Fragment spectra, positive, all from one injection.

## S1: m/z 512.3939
312.2891:100 "C19H38NO2+"
512.3942:57 "C29H54NO6+ (precursor)"
255.2316:50 "C16H31O2+"
123.1167:30 "C9H15+"
102.0913:23 "C5H12NO+"
81.0700:11 "C6H9+"
325.1796:5
84.0808:4 "C5H10N+"
338.3046:4 "C21H40NO2+"
272.2578:3
95.0855:2
-> Likely formula C29H53NO6 ([M+H]+, ion C29H54NO6+). Confidence 0.77. RT 318 s.
Chance of each structure for C29H53NO6 [M+H]+: CCCCCCCCCCCCCC(=O)OCCN1C(C)(C)CC(OC(=O)CCC(=O)O)CC1(C)C (in silico), p=17%; something else, p=83%

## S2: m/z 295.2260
277.2159:100 "C18H29O2+ (loss of H2O)"
90.9766:48
151.1117:36 "C10H15O+"
93.0699:27 "C7H9+"
95.0491:23 "C6H7O+"
158.9641:21
161.1325:21 "C12H17+"
107.0855:21 "C8H11+"
81.0700:19 "C6H9+"
79.0544:17 "C6H7+"
105.0699:16 "C8H9+"
133.1012:15 "C10H13+"
147.1168:14 "C11H15+"
95.0854:14 "C7H11+"
81.0336:13 "C5H5O+"
149.1326:12 "C11H17+"
241.1948:11 "C18H25+ (loss of 3 H2O)"
135.1167:10 "C10H15+"
121.1011:10 "C9H13+"
91.0542:10 "C7H7+"
109.1013:10 "C8H13+"
125.0961:10 "C8H13O+"
-> Likely the lipid FA 18:3;O (C18H30O3, [M+H]+). Confidence 0.74. RT 323 s.

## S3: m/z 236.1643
236.1643:100 "C14H22NO2+ (precursor)"
166.0862:50 "C9H12NO2+ (loss of C5H10)"
151.0627:23 "C8H9NO2+•"
221.1410:2
-> Tentatively Padimate A, CCCCCOC(=O)c1ccc(N(C)C)cc1 (C14H21NO2, [M+H]+). Likely class: Benzene and substituted derivatives. Confidence 0.63. RT 324 s.
Chance of each structure for C14H21NO2 [M+H]+: Padimate A, CCCCCOC(=O)c1ccc(N(C)C)cc1, p=78%; 3-methylbutyl 3-(dimethylamino)benzoate, CC(C)CCOC(=O)c1cccc(N(C)C)c1, p=4%; something else, p=18%

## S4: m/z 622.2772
143.0702:100 "C7H11O3+"
277.1430:14 "C16H21O4+"
209.0728:12 "C12H14ClO+"
369.1462:11 "C19H26ClO5+"
173.0960:11 "C12H13O+"
135.0803:8 "C9H11O+"
87.0441:3
587.2411:3
209.1164:3
351.1354:3
259.1326:2
-> Likely formula C32H41ClO9 ([M+NH4]+, ion C32H45ClNO9+). Likely class: Benzene and substituted derivatives. Confidence 0.89. RT 324 s.
Chance of each structure for C32H41ClO9 [M+NH4]+: C=C(C)C(=O)OCC(O)COc1ccc(C(C)(C)c2ccc(OCC(CCl)OCC(O)COC(=O)C(=C)C)cc2)cc1 (in silico), p=12%; something else, p=88%

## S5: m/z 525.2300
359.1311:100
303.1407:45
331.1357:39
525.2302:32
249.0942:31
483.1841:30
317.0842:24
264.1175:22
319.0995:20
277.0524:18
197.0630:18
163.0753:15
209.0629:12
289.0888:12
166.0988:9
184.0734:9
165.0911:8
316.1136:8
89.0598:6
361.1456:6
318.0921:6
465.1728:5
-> Losses from the precursor: C3H6 to 483.1841. Small ions: 89.0598 C4H9O2+. Tentative formulas, best first: C30H37O6S+ 0.26. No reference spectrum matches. RT 325 s.

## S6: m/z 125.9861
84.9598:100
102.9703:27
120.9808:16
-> Likely calcium adduct ion: CaC3H4NO2+. Confidence 0.65. RT 326 s.

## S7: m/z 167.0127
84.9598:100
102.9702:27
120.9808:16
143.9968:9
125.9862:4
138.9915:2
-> Reads as inorganic or metal-containing ion. Confidence 0.80. RT 326 s.

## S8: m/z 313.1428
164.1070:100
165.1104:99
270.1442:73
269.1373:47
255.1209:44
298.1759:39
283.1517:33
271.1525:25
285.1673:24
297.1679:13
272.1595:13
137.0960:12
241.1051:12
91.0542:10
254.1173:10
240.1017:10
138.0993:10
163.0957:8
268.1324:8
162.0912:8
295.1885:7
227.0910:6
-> Tentative composition C19H21O4+. This scan alone may not settle the call. RT 327 s.

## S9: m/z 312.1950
312.1950:100 "C20H26NO2+ (precursor)"
164.1069:45 "C10H14NO+"
269.1406:17 "C17H19NO2+•"
268.1328:10 "C17H18NO2+ (loss of C3H8)"
297.1717:8 "C19H23NO2+•"
284.1643:7 "C18H22NO2+ (loss of C2H4)"
270.1483:5 "C17H20NO2+ (loss of C3H6)"
240.1017:3 "C15H14NO2+ (loss of C5H12)"
296.1638:3 "C19H22NO2+ (loss of CH4)"
271.1562:3
162.0912:3 "C10H12NO+"
137.0960:2 "C9H13O+"
147.0801:2
254.1170:2
149.0960:1
227.0940:1
294.1845:1
119.0854:1
122.0599:1
149.0834:1
211.0988:1
226.0862:1
-> [M+H]+ of C20H25NO2; a weak lead is CC1=CC(=O)C(C(C)C)=CC1=Nc1cc(C(C)C)c(O)cc1C or something close to it. Confidence 0.51. RT 329 s.
Chance of each structure for C20H25NO2 [M+H]+: CC1=CC(=O)C(C(C)C)=CC1=Nc1cc(C(C)C)c(O)cc1C, p=41%; something else, p=59%

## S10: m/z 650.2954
143.0703:100 "C7H11O3+"
173.0961:33 "C12H13O+"
247.0964:31 "C14H15O4+"
105.0335:28 "C7H5O+"
650.3016:13 "C36H44NO10+ (precursor)"
277.1438:11 "C16H21O4+"
295.1334:5 "C19H19O3+"
275.1272:4 "C16H19O4+"
259.1322:4 "C16H19O3+"
189.0908:4 "C12H13O2+"
179.0706:4 "C10H11O3+"
547.2335:4 "C32H35O8+"
207.1006:3
293.1376:3
-> Likely formula C36H40O10 ([M+NH4]+, ion C36H44NO10+). Confidence 0.74. RT 330 s.

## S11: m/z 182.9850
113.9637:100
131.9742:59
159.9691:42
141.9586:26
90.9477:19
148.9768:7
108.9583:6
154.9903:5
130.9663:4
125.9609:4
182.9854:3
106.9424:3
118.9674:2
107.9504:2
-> Likely iron adduct ion: FeC5H7N2O2+. Confidence 0.91. RT 332 s.

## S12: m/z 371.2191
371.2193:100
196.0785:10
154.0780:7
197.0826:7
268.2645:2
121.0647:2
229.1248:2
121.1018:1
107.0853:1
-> Small ions: 121.1018 C9H13+, 107.0853 C8H11+. Tentative formulas, best first: C19H35N2OS2+ 0.35. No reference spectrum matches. RT 332 s.

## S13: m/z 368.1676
368.1673:100 "C22H26NO2S+ (precursor)"
325.1125:22 "C19H19NO2S+•"
218.0632:14 "C12H12NOS+"
353.1441:6 "C21H23NO2S+•"
219.0710:5 "C12H13NOS+•"
335.1872:3 "C22H25NO2+•"
194.0631:2 "C10H12NOS+"
310.0887:2 "C18H16NO2S+ (loss of C4H10)"
203.0395:1
292.1327:1 "C19H18NO2+ (loss of C3H8S)"
320.1639:1 "C21H22NO2+ (loss of CH4S)"
161.0833:1
160.0755:1 "C10H10NO+"
338.1199:1
185.0832:1
340.1360:1
177.0367:1
334.1796:1
174.0909:1
175.1115:1
190.0681:1
163.1116:1
-> Likely formula C22H25NO2S ([M+H]+, ion C22H26NO2S+). Confidence 0.81. RT 334 s.

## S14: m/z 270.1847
214.1590:100 "C15H20N+ (loss of C3H4O)"
270.1849:38 "C18H24NO+ (precursor)"
212.1434:10 "C15H18N+ (loss of C3H6O)"
172.1120:5 "C12H14N+ (loss of C6H10O)"
186.1276:2
-> Likely formula C18H23NO ([M+H]+, ion C18H24NO+). Likely class: Indoles and derivatives. Confidence 0.88. RT 336 s.

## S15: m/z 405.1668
133.0647:100 "C9H9O+"
405.1668:66 "C23H26NaO5+ (precursor)"
233.1171:55 "C14H17O3+"
345.2374:32
83.0492:25 "C5H7O+"
82.9448:4
347.2427:2
-> Tentative composition C23H26NaO5+. This scan alone may not settle the call. Confidence 0.69. RT 337 s.
Chance of each structure for C23H26O5 [M+Na]+: COc1ccc(C2CC(=O)c3c(OC)cc(OC)c(CC=C(C)C)c3O2)cc1, p=13%; something else, p=87%

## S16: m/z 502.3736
89.0598:100
133.0859:77
359.2063:62 "C18H31O7+"
121.0648:57 "C8H9O+"
165.0911:51 "C10H13O2+"
291.2314:45
485.3472:37 "C27H49O7+ (loss of NH3)"
247.2059:25 "C17H27O+"
177.1121:22
85.1013:21 "C6H13+"
209.1176:16 "C12H17O3+"
147.0803:14 "C10H11O+"
335.2593:7
149.0961:7 "C10H13O+"
93.0699:6 "C7H9+"
271.1536:6 "C14H23O5+"
87.0441:6 "C4H7O2+"
315.1795:5 "C16H27O6+"
119.0854:5 "C9H11+"
135.0802:4 "C9H11O+"
113.0597:4
91.0542:3
-> [M+NH4]+ of C27H48O7; a weak lead is CCCCCCCCCc1ccc(OCCOCCOCCOCCOCCOCCO)cc1 or something close to it. Likely class: Benzene and substituted derivatives. Confidence 0.51. RT 337 s.
Chance of each structure for C27H48O7 [M+NH4]+: CCCCCCC(C)(C)c1ccc(OCCOCCOCCOCCOCCOCCO)cc1, p=21%; CCCCCCCCCc1ccc(OCCOCCOCCOCCOCCOCCO)cc1, p=14%; something else, p=65%

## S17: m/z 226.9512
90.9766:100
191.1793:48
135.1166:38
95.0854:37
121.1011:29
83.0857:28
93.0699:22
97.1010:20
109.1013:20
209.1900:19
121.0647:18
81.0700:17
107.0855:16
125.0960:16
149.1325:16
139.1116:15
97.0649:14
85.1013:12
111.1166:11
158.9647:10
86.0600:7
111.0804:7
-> Likely salt cluster ion: C3H3O6Na4+. Confidence 0.94. RT 338 s.

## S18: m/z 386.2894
345.2376:100
148.0604:38 "C5H10NO4+"
130.0499:34 "C5H8NO3+"
119.0855:31 "C9H11+"
84.0445:14 "C4H6NO+"
102.0549:10 "C4H8NO2+"
135.0804:5 "C9H11O+"
95.0855:2
-> [M+H]+ of C21H39NO5; a weak lead is N-Palmitoyl glutamic acid, CCCCCCCCCCCCCCCC(=O)NC(CCC(=O)O)C(=O)O or something close to it. Likely class: Carboxylic acids and derivatives. Confidence 0.65. RT 338 s.
Chance of each structure for C21H39NO5 [M+H]+: N-Palmitoyl glutamic acid, CCCCCCCCCCCCCCCC(=O)NC(CCC(=O)O)C(=O)O, p=65%; something else, p=35%

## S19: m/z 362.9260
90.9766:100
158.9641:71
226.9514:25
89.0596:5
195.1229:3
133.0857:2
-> Likely salt cluster ion: C5H5O10Na6+. Confidence 0.94. RT 342 s.

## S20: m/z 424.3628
239.1488:100 "C10H23O6+"
89.0597:94
133.0858:78
177.1126:12
90.9766:9
220.9337:8
151.0966:7 "C6H15O4+"
195.1226:7 "C8H19O5+"
107.0703:2
288.9215:2
-> [M+NH4]+ of C22H46O6; probably Laureth-5, CCCCCCCCCCCCOCCOCCOCCOCCOCCO or a near isomer. Likely class: Organooxygen compounds. Confidence 0.78. RT 343 s.
Chance of each structure for C22H46O6 [M+NH4]+: Laureth-5, CCCCCCCCCCCCOCCOCCOCCOCCOCCO, p=49%; CCCCCCCCCCC(C)OCCOCCOCCOCCOCCO, p=17%; CCCCCCCCCC(CC)OCCOCCOCCOCCOCCO, p=9%; CCCCCCCC(CCCC)OCCOCCOCCOCCOCCO, p=4%; something else, p=21%

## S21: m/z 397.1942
397.1944:100 "C23H29N2O2S+ (precursor)"
190.1225:35 "C12H16NO+"
208.0790:25 "C11H14NOS+"
148.0757:9 "C9H10NO+"
100.1121:3 "C6H14N+"
133.0646:3 "C9H9O+"
119.0856:2 "C9H11+"
91.0542:1
305.2664:1
135.0804:1
369.0228:1
-> Tentative composition C23H29N2O2S+. This scan alone may not settle the call. Confidence 0.75. RT 344 s.
Chance of each structure for C23H28N2O2S [M+H]+: Cc1cccc(C)c1NC(=O)CCCSCC(=O)Nc1ccc2c(c1)CCC2, p=19%; something else, p=81%

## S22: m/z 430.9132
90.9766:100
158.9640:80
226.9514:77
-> Likely salt cluster ion: C6H6O12Na7+. Confidence 0.84. RT 344 s.

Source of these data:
Organism: Homo sapiens
Acquired on: Q Exactive
Preparation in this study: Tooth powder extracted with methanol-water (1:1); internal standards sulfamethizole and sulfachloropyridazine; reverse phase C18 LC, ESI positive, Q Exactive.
Extract: methanol-water (1:1)
Material: tooth powder
Clinical group: no disease reported
Method: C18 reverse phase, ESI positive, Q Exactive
Project: phase2 1000 teeth
